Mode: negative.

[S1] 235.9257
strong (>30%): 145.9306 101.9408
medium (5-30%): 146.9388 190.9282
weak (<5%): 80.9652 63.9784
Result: Likely inorganic or metal-containing ion. Confidence 0.80. tR 184 s. Collision energy 30.

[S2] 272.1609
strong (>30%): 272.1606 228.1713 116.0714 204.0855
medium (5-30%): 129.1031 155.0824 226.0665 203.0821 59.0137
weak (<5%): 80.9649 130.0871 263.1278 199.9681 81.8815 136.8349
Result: Likely formula C12H23N3O4 ([M-H]-, ion C12H22N3O4-). Confidence 0.85. tR 186 s. Collision energy 30.
Peaks: 59.0137: C2H3O2-; 116.0714: C5H10NO2-; 129.1031: C6H13N2O-; 130.0871: C6H12NO2-; 155.0824: C7H11N2O2-; 228.1713: C11H22N3O2- (CO2 lost); 272.1606: C12H22N3O4- (precursor)
Chance of each structure for C12H23N3O4 [M-H]-: Val-Gly-Val, CC(C)C(N)C(=O)NCC(=O)NC(C(=O)O)C(C)C, p=13%; Gly-Val-Val, CC(C)C(NC(=O)C(NC(=O)CN)C(C)C)C(=O)O, p=6%; Val-Val-Gly, CC(C)C(N)C(=O)NC(C(=O)NCC(=O)O)C(C)C, p=3%; other, p=78%

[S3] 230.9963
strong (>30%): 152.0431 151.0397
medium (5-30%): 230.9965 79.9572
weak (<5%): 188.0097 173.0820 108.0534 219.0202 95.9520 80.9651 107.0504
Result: Likely formula C8H8O6S ([M-H]-, ion C8H7O6S-). Some main peaks are unassigned, so the spectrum may be mixed. tR 185 s. Collision energy 30.

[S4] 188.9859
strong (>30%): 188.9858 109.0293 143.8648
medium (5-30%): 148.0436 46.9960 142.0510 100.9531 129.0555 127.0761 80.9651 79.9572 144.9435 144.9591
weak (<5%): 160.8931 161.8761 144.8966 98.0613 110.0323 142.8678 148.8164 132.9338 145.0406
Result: Likely formula C6H6O5S ([M-H]-, ion C6H5O5S-). tR 192 s. Collision energy 30.

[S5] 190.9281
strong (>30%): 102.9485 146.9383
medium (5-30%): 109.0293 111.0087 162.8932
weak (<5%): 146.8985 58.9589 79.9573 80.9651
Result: Likely inorganic or metal-containing ion. Confidence 0.80. tR 188 s. Collision energy 30.

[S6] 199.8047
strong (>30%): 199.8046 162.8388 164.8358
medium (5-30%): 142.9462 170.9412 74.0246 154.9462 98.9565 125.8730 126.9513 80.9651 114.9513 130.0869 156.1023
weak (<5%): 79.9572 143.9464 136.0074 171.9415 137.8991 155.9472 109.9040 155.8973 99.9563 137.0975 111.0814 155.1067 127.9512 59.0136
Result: Likely inorganic or metal-containing ion. Confidence 0.80. tR 183 s. Collision energy 30.

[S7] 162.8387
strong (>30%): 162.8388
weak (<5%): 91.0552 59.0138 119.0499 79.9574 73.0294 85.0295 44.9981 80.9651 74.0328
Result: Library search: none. Formula: undetermined. tR 192 s. Collision energy 30.

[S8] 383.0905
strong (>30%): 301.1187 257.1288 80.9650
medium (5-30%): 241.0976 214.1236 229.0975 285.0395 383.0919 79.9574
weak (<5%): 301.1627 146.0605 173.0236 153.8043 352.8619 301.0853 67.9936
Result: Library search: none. Candidate ion formulas, none certain: C16H19N2O7S- (88% of fragment height). tR 191 s. Collision energy 30.

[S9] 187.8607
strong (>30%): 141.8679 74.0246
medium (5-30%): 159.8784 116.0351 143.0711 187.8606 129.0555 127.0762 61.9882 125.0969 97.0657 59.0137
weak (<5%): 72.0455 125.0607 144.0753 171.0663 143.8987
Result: Likely inorganic or metal-containing ion. A better scan would help confirm this. Confidence 0.78. tR 184 s. Collision energy 30.

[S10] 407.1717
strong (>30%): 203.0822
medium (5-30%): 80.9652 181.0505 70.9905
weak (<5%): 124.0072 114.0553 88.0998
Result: Tentative composition C22H23N4O4-. Confidence 0.50. tR 189 s. Collision energy 30.
Peaks: 114.0553: C5H8NO2-; 181.0505: C9H9O4-; 203.0822: C11H11N2O2-

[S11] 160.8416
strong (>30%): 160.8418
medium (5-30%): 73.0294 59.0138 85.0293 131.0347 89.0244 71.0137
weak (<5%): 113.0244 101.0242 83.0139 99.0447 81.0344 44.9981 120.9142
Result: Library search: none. Formula: undetermined. The spectrum may be mixed. tR 192 s. Collision energy 30.

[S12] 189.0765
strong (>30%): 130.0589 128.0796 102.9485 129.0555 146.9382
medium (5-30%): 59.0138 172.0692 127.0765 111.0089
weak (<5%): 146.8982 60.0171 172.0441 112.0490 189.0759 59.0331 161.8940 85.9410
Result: Tentative composition C8H13O5-. Some main peaks are unassigned, so the spectrum may be mixed. tR 184 s. Collision energy 30.

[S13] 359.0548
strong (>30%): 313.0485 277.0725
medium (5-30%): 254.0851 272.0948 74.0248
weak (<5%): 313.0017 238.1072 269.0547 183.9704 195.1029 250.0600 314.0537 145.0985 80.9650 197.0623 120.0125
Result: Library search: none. Formula: undetermined. Neutral losses: CH2O2 to 313.0485. tR 191 s. Collision energy 30.

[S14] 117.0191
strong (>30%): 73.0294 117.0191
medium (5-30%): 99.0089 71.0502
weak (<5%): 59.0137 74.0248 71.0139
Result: [M-H]- of C4H6O4; best candidate, uncertain: Succinic acid, O=C(O)CCC(=O)O. Confidence 0.63. tR 188 s. Collision energy 30.
Peaks: 59.0137: C2H3O2- (C2H2O2 lost); 73.0294: C3H5O2- (CO2 lost); 99.0089: C4H3O3- (H2O lost); 117.0191: C4H5O4- (precursor)
Chance of each structure for C4H6O4 [M-H]-: Succinic acid, O=C(O)CCC(=O)O, p=63%; other, p=37%

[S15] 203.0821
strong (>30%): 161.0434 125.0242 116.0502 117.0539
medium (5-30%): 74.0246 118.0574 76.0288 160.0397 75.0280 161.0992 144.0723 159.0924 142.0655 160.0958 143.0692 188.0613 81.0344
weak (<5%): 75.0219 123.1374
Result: Ion formula C11H11N2O2-; adduct and structure open. Some main peaks are unassigned, so the spectrum may be mixed. tR 186 s. Collision energy 30.

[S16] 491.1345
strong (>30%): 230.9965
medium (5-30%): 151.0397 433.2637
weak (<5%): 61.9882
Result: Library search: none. Formula: undetermined. tR 189 s. Collision energy 30.

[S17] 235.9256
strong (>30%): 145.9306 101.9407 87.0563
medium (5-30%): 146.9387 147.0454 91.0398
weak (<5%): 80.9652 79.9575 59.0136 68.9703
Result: Likely inorganic or metal-containing ion. Confidence 0.80. tR 188 s. Collision energy 30.

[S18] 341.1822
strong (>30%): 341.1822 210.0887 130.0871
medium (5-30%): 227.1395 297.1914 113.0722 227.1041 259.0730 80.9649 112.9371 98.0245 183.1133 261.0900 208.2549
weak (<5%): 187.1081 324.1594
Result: Tentative composition C15H25N4O5-. Confidence 0.68. tR 192 s. Collision energy 30.
Peaks: 98.0245: C4H4NO2-; 113.0722: C5H9N2O-; 130.0871: C6H12NO2-; 183.1133: C9H15N2O2-; 187.1081: C8H15N2O3-; 210.0887: C9H12N3O3-; 227.1041: C10H15N2O4-; 227.1395: C11H19N2O3-; 341.1822: C15H25N4O5- (precursor)

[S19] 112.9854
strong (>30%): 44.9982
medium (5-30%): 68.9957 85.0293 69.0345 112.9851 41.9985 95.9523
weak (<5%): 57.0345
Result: Likely formula C2HF3O2 ([M-H]-, ion C2F3O2-). Some main peaks are unassigned, so the spectrum may be mixed. tR 192 s. Collision energy 30.

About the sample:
Source: Mus musculus
Acquired on: Thermo Orbitrap Exploris 120
Sample: extract: 80% methanol-water; dose: 0 mg/kg; treatment: saline control (gavage); strain: C57BL/6J; time: 8 weeks; material: ileal contents
Data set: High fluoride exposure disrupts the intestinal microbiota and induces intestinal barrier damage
